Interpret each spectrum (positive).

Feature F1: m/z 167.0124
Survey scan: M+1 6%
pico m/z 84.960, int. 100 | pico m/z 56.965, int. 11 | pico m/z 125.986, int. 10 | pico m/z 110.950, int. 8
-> Reads as inorganic or metal-containing ion. Retention 11.7 min. Collision energy 50.

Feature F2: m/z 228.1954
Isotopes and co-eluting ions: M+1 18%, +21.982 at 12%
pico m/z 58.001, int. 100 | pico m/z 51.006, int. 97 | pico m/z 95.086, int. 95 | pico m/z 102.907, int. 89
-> Ion formula probably C13H26NO2+. Some main peaks are unassigned, so the spectrum may be mixed. Retention 11.8 min. Collision energy 50.

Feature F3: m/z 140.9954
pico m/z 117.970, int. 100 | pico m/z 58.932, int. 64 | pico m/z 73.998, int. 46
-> Reads as inorganic or metal-containing ion. A better scan would help confirm this. The spectrum may be mixed. Retention 11.7 min. Collision energy 50.

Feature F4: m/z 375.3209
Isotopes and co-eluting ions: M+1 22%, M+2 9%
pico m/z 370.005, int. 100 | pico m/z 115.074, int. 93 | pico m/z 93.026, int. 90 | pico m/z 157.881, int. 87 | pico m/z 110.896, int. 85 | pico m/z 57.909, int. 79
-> Ion formula probably C20H43N2O4+. A better scan would help confirm this. Some main peaks are unassigned, so the spectrum may be mixed. Retention 11.8 min. Collision energy 50.

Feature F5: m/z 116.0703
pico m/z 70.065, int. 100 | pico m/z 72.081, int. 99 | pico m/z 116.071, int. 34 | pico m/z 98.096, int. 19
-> Tentatively Proline, O=C(O)C1CCCN1 (C5H9NO2, [M+H]+). The spectrum may be mixed. Retention 11.8 min. Collision energy 50.
Annotated peaks: 116.071: precursor; 72.081: C4H10N+; 70.065: C4H8N+
Structure candidates for C5H9NO2 [M+H]+, most likely first: Proline, O=C(O)C1CCCN1: 0.52; Allylglycine, C=CCC(N)C(=O)O: 0.03; other: 0.45

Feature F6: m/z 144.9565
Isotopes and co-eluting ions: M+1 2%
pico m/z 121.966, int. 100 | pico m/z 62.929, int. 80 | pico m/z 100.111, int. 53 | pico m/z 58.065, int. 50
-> Reads as inorganic or metal-containing ion. Retention 11.8 min. Collision energy 50.

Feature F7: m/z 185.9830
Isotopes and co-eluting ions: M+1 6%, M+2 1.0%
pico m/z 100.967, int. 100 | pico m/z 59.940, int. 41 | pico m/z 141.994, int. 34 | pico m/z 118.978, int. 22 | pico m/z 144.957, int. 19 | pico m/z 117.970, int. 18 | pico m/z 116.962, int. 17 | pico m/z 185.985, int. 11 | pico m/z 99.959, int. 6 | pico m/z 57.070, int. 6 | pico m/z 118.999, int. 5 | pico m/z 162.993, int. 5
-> Reads as inorganic or metal-containing ion. Retention 11.7 min. Collision energy 50.

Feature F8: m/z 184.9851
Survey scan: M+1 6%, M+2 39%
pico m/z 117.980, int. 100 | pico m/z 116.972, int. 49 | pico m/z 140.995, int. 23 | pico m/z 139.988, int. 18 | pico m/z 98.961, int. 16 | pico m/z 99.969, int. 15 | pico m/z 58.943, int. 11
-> Reads as inorganic or metal-containing ion. Retention 11.7 min. Collision energy 50.

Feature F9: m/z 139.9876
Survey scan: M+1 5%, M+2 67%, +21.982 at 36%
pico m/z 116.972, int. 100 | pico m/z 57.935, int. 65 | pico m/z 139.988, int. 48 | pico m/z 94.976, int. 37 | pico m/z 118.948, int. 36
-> Reads as inorganic or metal-containing ion. Retention 11.7 min. Collision energy 50.

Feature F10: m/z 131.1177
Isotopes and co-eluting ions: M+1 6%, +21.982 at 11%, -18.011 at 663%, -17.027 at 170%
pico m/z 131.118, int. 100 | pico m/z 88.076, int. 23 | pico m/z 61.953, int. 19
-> Ion C6H15N2O+, likely [M+H]+ of C6H14N2O; structure open. Retention 11.8 min. Collision energy 50.
Annotated peaks: 131.118: precursor; 88.076: C4H10NO+

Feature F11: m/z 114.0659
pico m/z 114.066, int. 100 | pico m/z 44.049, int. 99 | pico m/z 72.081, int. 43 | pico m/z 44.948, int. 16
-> Ion C4H8N3O+, likely [M+H]+ of C4H7N3O; structure open. The spectrum may be mixed. Retention 11.7 min. Collision energy 50.
Annotated peaks: 114.066: precursor; 44.049: C2H6N+
Structure candidates for C4H7N3O [M+H]+, most likely first: Creatinine, CN1CC(=O)NC1=N: 0.26; other: 0.74

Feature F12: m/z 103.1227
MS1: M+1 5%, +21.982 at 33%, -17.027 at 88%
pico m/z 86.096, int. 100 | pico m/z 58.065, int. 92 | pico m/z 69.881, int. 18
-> Ion C5H15N2+, likely [M+H]+ of C5H14N2; structure open. Class: Organonitrogen compounds. Retention 11.8 min. Collision energy 50.
Annotated peaks: 86.096: C5H12N+; 58.065: C3H8N+
Structure candidates for C5H14N2 [M+H]+, most likely first: Dimethylaminopropylamine, CN(C)CCCN: 0.25; 2-methylbutane-1,1-diamine, CCC(C)C(N)N: 0.11; N-Isopropylethylenediamine, CC(C)NCCN: 0.09; other: 0.55

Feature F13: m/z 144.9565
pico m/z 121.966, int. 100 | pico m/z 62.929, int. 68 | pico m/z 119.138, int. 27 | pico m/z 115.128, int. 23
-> Reads as inorganic or metal-containing ion. Retention 11.8 min. Collision energy 50.

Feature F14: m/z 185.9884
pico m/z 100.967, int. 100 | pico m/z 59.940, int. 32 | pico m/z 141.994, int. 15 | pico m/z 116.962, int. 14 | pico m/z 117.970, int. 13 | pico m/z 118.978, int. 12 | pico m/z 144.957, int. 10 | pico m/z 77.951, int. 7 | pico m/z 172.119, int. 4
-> Reads as inorganic or metal-containing ion. The spectrum may be mixed. Retention 11.8 min. Collision energy 50.

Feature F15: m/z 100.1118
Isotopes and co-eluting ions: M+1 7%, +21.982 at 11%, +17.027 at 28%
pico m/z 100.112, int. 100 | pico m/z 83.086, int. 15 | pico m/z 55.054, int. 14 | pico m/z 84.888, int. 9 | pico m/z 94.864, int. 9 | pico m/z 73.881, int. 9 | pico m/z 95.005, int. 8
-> Composition C6H14N+; not identified further. Retention 11.8 min. Collision energy 50.

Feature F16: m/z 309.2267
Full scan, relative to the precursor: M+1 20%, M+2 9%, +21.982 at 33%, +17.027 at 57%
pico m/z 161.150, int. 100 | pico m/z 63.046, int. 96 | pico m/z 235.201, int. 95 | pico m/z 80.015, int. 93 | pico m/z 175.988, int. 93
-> Ion formula probably C15H33O6+. A better scan would help confirm this. Some main peaks are unassigned, so the spectrum may be mixed. Retention 11.8 min. Collision energy 50.

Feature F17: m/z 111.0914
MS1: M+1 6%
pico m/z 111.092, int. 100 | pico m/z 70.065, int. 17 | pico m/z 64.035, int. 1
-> Composition C6H11N2+; not identified further. A better scan would help confirm this. Retention 11.8 min. Collision energy 50.
Annotated peaks: 111.092: precursor; 70.065: C4H8N+

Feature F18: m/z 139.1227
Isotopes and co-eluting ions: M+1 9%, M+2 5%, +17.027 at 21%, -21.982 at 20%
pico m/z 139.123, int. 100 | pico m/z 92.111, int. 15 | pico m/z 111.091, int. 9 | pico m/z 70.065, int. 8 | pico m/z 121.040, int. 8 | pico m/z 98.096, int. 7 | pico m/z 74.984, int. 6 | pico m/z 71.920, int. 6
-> Composition C8H15N2+; not identified further. Retention 11.8 min. Collision energy 50.

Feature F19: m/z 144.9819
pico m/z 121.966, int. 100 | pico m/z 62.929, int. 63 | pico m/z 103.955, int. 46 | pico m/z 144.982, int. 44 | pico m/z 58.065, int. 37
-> Reads as inorganic or metal-containing ion. The spectrum may be mixed. Retention 11.8 min. Collision energy 50.

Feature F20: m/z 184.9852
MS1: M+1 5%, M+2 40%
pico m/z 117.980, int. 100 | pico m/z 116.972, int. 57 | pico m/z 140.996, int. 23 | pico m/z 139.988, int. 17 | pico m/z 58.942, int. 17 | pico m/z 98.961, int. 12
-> Reads as inorganic or metal-containing ion. Retention 11.8 min. Collision energy 50.

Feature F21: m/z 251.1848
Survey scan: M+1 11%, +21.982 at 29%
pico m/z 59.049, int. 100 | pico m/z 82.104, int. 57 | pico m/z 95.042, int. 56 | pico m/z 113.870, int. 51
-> Ion formula probably C12H27O5+. Some main peaks are unassigned, so the spectrum may be mixed. Retention 11.8 min. Collision energy 50.

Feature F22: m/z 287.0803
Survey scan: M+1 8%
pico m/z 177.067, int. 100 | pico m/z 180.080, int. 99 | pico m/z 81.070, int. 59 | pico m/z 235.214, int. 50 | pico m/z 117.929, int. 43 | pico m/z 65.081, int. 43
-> Tentatively CCC1(COP(C)(=O)OC)COP(C)(=O)OC1 (C9H20O6P2, [M+H]+). Some main peaks are unassigned, so the spectrum may be mixed. Retention 11.7 min. Collision energy 50.

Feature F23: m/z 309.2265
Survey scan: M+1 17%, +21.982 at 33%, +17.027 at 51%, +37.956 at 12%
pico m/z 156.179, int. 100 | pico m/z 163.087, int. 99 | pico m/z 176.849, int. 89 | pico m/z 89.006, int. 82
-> Ion formula probably C15H33O6+. A better scan would help confirm this. Some main peaks are unassigned, so the spectrum may be mixed. Retention 11.7 min. Collision energy 50.

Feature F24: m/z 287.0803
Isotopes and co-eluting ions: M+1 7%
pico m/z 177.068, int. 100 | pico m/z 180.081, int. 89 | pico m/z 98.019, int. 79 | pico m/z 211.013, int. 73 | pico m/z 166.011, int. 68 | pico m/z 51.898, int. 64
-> Ion formula probably C9H21O6P2+. A better scan would help confirm this. Retention 11.8 min. Collision energy 50.

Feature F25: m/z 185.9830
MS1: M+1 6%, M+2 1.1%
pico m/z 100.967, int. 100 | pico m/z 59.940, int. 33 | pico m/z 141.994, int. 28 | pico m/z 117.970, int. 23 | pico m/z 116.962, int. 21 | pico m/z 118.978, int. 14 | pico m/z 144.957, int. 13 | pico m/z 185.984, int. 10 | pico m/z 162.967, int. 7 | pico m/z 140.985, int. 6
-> Reads as inorganic or metal-containing ion. Retention 11.8 min. Collision energy 50.

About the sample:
Instrument: Thermo Orbitrap Exploris 240
Sample metadata: run type: blank
Study: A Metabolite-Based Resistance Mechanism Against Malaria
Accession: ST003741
